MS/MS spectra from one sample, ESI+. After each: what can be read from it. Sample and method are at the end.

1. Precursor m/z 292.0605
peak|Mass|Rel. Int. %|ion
1|121.0283|7|C7H5O2+ (loss of C10H5NO2)
2|144.0443|13|C9H6NO+ (loss of C8H4O3)
3|170.0598|6|
4|188.0341|5|C10H6NO3+ (loss of C7H4O)
5|198.0548|23|
6|264.0654|100|C16H10NO3+ (loss of CO)
7|274.1467|4|
Result: Ion C17H10NO4+, likely [M+H]+ of C17H9NO4; structure open. Retention time: 435 s.

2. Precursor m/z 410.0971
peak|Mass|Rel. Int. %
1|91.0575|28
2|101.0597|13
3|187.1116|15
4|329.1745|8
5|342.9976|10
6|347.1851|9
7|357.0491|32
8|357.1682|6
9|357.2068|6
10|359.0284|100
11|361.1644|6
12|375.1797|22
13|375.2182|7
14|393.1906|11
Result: Small ions: 101.0597 C5H9O2+. Retention time: 478 s.

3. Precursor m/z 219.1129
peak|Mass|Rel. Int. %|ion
1|105.0699|5|C8H9+ (loss of C4H6N2O2)
2|119.0854|5|C9H11+ (loss of C3H4N2O2)
3|131.0854|7|C10H11+ (loss of C2H4N2O2)
4|133.1010|4|C10H13+ (loss of C2H2N2O2)
5|145.1012|9|C11H13+ (loss of CH2N2O2)
6|159.0804|5|C11H11O+ (loss of CH4N2O)
7|159.1169|10|
8|161.0958|4|C11H13O+ (loss of CH2N2O)
9|173.0959|7|
10|173.1323|10|
11|177.0893|4|
12|201.1270|5|
13|205.0492|5|
14|219.1140|100|C12H15N2O2+ precursor
Result: Ion C12H15N2O2+, likely [M+H]+ of C12H14N2O2; structure open. Retention time: 374 s.

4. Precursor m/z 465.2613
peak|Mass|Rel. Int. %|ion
1|81.0700|9|C6H9+
2|83.0856|17|C6H11+
3|95.0855|8|C7H11+
4|97.1012|16|C7H13+
5|98.9841|21|H4O4P+
6|107.0855|6|C8H11+
7|109.1011|5|C8H13+
8|111.1167|5|C8H15+
9|121.1011|10|C9H13+
10|135.1168|6|C10H15+
11|155.0103|56|C3H8O5P+
12|237.2212|8|C16H29O+
13|311.2579|100|C19H35O3+ (loss of C3H7O5P)
14|447.2498|18|C22H40O7P+ (loss of H2O)
Result: Ion formula probably C22H42O8P+. Retention time: 631 s.

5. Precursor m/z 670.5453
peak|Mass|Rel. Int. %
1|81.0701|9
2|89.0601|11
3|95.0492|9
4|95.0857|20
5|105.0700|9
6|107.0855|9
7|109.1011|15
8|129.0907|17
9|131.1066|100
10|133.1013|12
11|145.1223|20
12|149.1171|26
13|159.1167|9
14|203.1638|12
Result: Candidate ion formulas, none certain: C39H76NO5S+ (96% of fragment height). Small ions: 159.1167 C12H15+, 149.1171 C7H17O3+, 145.1223 C8H17O2+, 133.1013 C10H13+, 131.1066 C7H15O2+, 129.0907 C7H13O2+, 109.1011 C8H13+, 107.0855 C8H11+, 105.0700 C8H9+, 95.0857 C7H11+, 95.0492 C6H7O+, 89.0601 C4H9O2+, 81.0701 C6H9+. Retention time: 692 s.

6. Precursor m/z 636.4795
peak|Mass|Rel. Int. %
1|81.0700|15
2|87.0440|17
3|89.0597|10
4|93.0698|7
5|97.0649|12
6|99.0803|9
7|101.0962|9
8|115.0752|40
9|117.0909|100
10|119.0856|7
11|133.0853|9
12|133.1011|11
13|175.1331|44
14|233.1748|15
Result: Candidate ion formulas, none certain: C32H66N3O9+ (89% of fragment height). Small ions: 133.1011 C10H13+, 119.0856 C9H11+, 117.0909 C6H13O2+, 115.0752 C6H11O2+, 101.0962 C6H13O+, 99.0803 C6H11O+, 97.0649 C6H9O+, 93.0698 C7H9+, 89.0597 C4H9O2+, 87.0440 C4H7O2+, 81.0700 C6H9+. Retention time: 695 s.

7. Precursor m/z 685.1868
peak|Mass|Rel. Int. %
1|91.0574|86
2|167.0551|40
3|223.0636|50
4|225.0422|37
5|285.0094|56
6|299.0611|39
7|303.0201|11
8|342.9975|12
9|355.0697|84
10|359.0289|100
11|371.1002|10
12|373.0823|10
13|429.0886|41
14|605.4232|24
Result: Reads as siloxane background ion. Retention time: 720 s.

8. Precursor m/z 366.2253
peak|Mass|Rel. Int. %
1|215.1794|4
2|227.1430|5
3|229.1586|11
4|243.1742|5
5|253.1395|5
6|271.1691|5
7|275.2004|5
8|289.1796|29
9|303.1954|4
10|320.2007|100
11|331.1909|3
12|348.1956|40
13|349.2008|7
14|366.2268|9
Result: Ion formula C18H33NNaO5+; adduct and structure open. Another ion of the same compound would help confirm this. Some main peaks are unassigned, so the spectrum may be mixed. Retention time: 591 s.

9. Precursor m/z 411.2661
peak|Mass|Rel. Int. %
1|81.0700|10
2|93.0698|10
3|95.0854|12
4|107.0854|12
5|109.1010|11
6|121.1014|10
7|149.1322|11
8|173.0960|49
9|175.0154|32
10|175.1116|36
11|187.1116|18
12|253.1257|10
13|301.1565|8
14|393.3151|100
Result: Small ions: 149.1322 C11H17+, 121.1014 C9H13+, 109.1010 C8H13+, 107.0854 C8H11+, 95.0854 C7H11+, 93.0698 C7H9+, 81.0700 C6H9+. Retention time: 681 s.

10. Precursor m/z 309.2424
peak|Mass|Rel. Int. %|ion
1|81.0700|62|C6H9+
2|93.0699|50|C7H9+
3|95.0854|84|C7H11+
4|107.0490|48|C7H7O+
5|107.0855|75|C8H11+
6|109.1011|74|C8H13+
7|119.0855|59|C9H11+ (loss of C10H22O3)
8|121.1011|57|C9H13+ (loss of C10H20O3)
9|135.0803|55|C9H11O+ (loss of C10H22O2)
10|186.1568|100|
11|249.0678|49|
12|263.2368|48|C18H31O+ (loss of CH2O2)
13|273.1848|52|
14|291.1954|92|
Result: Ion C19H33O3+, likely [M+H]+ of C19H32O3; structure open. Retention time: 582 s.

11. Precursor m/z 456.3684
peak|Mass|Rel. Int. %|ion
1|98.0964|37|
2|156.1382|100|C9H18NO+
3|398.2450|3|
Result: Ion formula C26H50NO5+; adduct and structure open. A better scan would help confirm this. Retention time: 663 s.

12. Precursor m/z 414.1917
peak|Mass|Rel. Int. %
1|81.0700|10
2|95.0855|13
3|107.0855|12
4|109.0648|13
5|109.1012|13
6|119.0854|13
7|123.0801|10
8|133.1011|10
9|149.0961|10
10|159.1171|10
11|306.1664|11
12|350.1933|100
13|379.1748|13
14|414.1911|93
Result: Small ions: 159.1171 C12H15+, 149.0961 C10H13O+, 133.1011 C10H13+, 123.0801 C8H11O+, 119.0854 C9H11+, 109.1012 C8H13+, 109.0648 C7H9O+, 107.0855 C8H11+, 95.0855 C7H11+, 81.0700 C6H9+. Retention time: 469 s.

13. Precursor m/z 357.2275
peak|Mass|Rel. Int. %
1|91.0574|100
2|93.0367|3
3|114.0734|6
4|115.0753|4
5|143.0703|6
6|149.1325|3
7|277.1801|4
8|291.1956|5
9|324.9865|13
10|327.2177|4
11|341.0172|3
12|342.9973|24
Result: Ion formula probably C19H33O6+. This spectrum alone may not be enough to confirm it. Some main peaks are unassigned, so the spectrum may be mixed. Retention time: 501 s.

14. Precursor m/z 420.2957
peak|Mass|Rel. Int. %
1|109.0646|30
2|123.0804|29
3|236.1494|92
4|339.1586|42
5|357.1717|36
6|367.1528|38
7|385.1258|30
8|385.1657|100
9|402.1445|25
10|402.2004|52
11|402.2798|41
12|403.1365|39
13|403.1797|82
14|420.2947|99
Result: Small ions: 123.0804 C8H11O+, 109.0646 C7H9O+. Retention time: 361 s.

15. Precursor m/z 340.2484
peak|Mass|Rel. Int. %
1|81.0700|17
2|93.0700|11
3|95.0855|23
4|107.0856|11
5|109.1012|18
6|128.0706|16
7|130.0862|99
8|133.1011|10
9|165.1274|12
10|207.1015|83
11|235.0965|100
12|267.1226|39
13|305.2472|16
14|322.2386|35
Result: Ion formula probably C19H34NO4+. Retention time: 615 s.

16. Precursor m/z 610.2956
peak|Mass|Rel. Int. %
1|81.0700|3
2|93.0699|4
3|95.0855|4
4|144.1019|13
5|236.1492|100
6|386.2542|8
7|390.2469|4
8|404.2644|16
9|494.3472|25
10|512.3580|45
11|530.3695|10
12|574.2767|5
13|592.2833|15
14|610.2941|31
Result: Mass differences fit H2O to 592.2833. Small ions: 144.1019 C7H14NO2+. Retention time: 522 s.

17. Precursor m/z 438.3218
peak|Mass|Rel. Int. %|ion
1|85.1012|15|C6H13+
2|89.0598|100|
3|97.1012|3|
4|117.0544|3|
5|133.0859|60|
6|151.0966|5|C6H15O4+
7|177.1121|12|
8|195.1227|4|C8H19O5+
9|239.1490|35|
10|271.2639|4|
11|421.3523|28|
Result: Ion formula probably C25H44NO5+. This spectrum alone may not be enough to confirm it. Retention time: 669 s.

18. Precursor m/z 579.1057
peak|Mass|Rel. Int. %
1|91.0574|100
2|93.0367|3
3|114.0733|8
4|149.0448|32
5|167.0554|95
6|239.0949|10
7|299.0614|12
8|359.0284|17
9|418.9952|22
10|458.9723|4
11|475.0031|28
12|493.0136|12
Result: Reads as siloxane background ion. Retention time: 679 s.

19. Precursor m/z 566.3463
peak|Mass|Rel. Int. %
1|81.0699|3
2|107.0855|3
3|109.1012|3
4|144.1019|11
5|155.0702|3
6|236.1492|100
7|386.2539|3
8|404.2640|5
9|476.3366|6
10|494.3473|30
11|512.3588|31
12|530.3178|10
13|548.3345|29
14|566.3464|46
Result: Mass differences fit H2O to 548.3345. Small ions: 144.1019 C7H14NO2+. Retention time: 513 s.

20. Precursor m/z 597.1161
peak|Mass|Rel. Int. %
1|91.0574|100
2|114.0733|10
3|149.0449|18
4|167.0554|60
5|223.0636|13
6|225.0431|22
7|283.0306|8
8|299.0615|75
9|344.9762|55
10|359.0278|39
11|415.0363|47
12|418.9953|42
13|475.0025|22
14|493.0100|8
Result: Reads as siloxane background ion. Retention time: 679 s.

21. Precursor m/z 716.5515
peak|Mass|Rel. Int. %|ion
1|81.0700|24|C6H9+
2|83.0855|24|C6H11+
3|91.0575|62|
4|95.0856|26|C7H11+
5|101.0961|94|C6H13O+
6|107.0857|27|C8H11+
7|109.1015|27|C8H13+
8|117.0910|100|C6H13O2+
9|121.1014|31|C9H13+
10|159.1379|50|C9H19O2+
11|167.0555|47|C5H11O6+
12|175.1329|21|C9H19O3+
13|575.5032|43|
14|594.9377|42|
Result: Ion C36H78NO12+, likely [M+NH4]+ of C36H74O12; structure open. Class: Organooxygen compounds. Retention time: 649 s.
Chance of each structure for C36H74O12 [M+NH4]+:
  CC(O)COC(C)COC(C)COC(C)COC(C)COC(C)COC(C)COC(C)COC(C)COC(C)COC(C)COC(C)C (in silico), p=0.10
  not listed, p=0.90

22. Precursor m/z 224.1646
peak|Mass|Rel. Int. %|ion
1|95.0851|2|
2|107.0857|2|
3|136.0754|3|C8H10NO+ (loss of C5H12O)
4|150.0901|2|
5|152.1066|3|C9H14NO+ (loss of C4H8O)
6|163.0989|2|
7|164.1063|19|C10H14NO+ (loss of C3H8O)
8|178.1215|5|
9|206.1537|60|C13H20NO+ (loss of H2O)
10|224.1644|100|C13H22NO2+ precursor
Result: Ion C13H22NO2+, likely [M+H]+ of C13H21NO2; structure open. Retention time: 484 s.

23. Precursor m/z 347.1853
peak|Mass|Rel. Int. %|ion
1|81.0700|27|C6H9+
2|95.0855|30|C7H11+
3|101.0595|23|C5H9O2+
4|107.0855|30|C8H11+
5|109.1011|35|C8H13+
6|115.0753|31|C6H11O2+
7|119.0854|22|C9H11+
8|121.1012|22|C9H13+
9|227.0549|67|
10|283.1691|23|C19H23O2+ (loss of CH2O2 + H2O)
11|287.1641|20|C18H23O3+ (loss of C2H4O2)
12|301.1797|35|C19H25O3+ (loss of CH2O2)
13|329.1743|45|C20H25O4+ (loss of H2O)
14|347.1842|100|C20H27O5+ precursor
Result: Ion formula C20H27O5+; adduct and structure open. Retention time: 508 s.

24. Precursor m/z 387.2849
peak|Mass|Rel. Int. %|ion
1|95.0856|3|
2|98.0965|12|C6H12N+
3|107.0855|3|
4|116.1070|8|C6H14NO+
5|144.1019|100|C7H14NO2+
6|226.1802|8|C13H24NO2+ (loss of C7H15NO3)
7|341.1752|3|
8|369.1699|5|
9|369.2766|4|
Result: Ion formula probably C20H39N2O5+. Retention time: 471 s.

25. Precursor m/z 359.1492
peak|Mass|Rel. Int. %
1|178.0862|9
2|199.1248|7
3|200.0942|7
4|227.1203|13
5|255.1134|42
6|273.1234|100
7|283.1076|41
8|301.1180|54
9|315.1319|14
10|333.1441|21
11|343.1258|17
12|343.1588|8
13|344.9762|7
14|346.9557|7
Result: Reads as metal adduct ion. Retention time: 328 s.

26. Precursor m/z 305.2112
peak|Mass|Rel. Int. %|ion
1|81.0700|59|C6H9+
2|95.0855|71|C7H11+
3|105.0699|56|C8H9+
4|107.0854|78|C8H11+ (loss of C11H18O3)
5|109.0647|64|C7H9O+ (loss of C12H20O2)
6|109.1012|61|C8H13+ (loss of C11H16O3)
7|119.0855|66|C9H11+ (loss of C10H18O3)
8|121.1011|61|C9H13+ (loss of C10H16O3)
9|133.1010|52|C10H13+ (loss of C9H16O3)
10|145.1011|66|C11H13+ (loss of C8H16O3)
11|159.1167|52|C12H15+ (loss of C7H14O3)
12|245.1531|64|C16H21O2+ (loss of C3H8O)
13|287.1640|100|
14|305.2107|69|C19H29O3+ precursor
Result: Ion formula C19H29O3+; adduct and structure open. Retention time: 545 s.

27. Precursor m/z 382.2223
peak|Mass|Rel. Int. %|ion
1|107.0855|31|C8H11+
2|109.1012|26|C8H13+
3|121.1011|25|C9H13+
4|133.1012|25|C10H13+
5|145.1012|25|C11H13+
6|159.1168|30|C12H15+
7|205.1221|29|C13H17O2+ (loss of C7H15NO4)
8|287.1641|28|C18H23O3+ (loss of C2H9NO3)
9|301.1798|46|C19H25O3+ (loss of CH7NO3)
10|319.1904|54|C19H27O4+ (loss of CH5NO2)
11|329.1750|51|C20H25O4+ (loss of 2 H2O + NH3)
12|333.1697|29|C19H25O5+ (loss of CH7NO)
13|347.1854|100|C20H27O5+ (loss of H2O + NH3)
14|365.1967|57|C20H29O6+ (loss of NH3)
Result: Ion C20H32NO6+, likely [M+NH4]+ of C20H28O6; structure open. A better scan would help confirm this. Retention time: 503 s.

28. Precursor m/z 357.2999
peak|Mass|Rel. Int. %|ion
1|75.0443|52|C3H7O2+
2|81.0700|79|C6H9+
3|93.0698|63|C7H9+
4|95.0855|100|C7H11+
5|105.0700|50|C8H9+
6|107.0855|79|C8H11+
7|109.1012|76|C8H13+
8|119.0857|69|C9H11+
9|121.1012|70|C9H13+
10|133.1010|63|C10H13+
11|145.1011|58|C11H13+
12|147.1165|54|C11H15+
13|159.1168|54|C12H15+ (loss of C9H26O4)
14|339.2325|44|
Result: Ion formula probably C21H41O4+. Retention time: 625 s.

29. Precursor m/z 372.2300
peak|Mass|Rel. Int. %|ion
1|81.0699|5|C6H9+
2|85.1013|6|C6H13+
3|95.0854|8|C7H11+
4|109.1012|7|C8H13+
5|121.1012|5|C9H13+
6|175.0154|39|C6H8O4P+ (loss of C13H27N)
7|203.0464|11|C8H12O4P+ (loss of C11H23N)
8|229.0625|30|C10H14O4P+ (loss of C9H21N)
9|283.2630|10|
10|291.1954|5|
11|305.2108|5|
12|323.2235|7|
13|329.1873|7|C17H30O4P+ (loss of C2H5N)
14|355.2030|100|C19H32O4P+ (loss of NH3)
Result: Ion formula probably C19H35NO4P+. Another ion of the same compound would help confirm this. Retention time: 648 s.

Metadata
Source given for the study: intertidal stromatolite eubacteria ensemble
Instrument: Q Exactive
Study design: Dissolved organic matter in water from an intertidal stromatolite barrage pool was profiled at ten flagged sites over two days. The data pair with extracts of stromatolite substrate cores from the same site. Site S9 is marine water.
Sample: site: S2; method: C18 reverse phase, positive ESI, Q Exactive; material: pool water (dissolved organic matter); setting: stromatolite barrage pool
Data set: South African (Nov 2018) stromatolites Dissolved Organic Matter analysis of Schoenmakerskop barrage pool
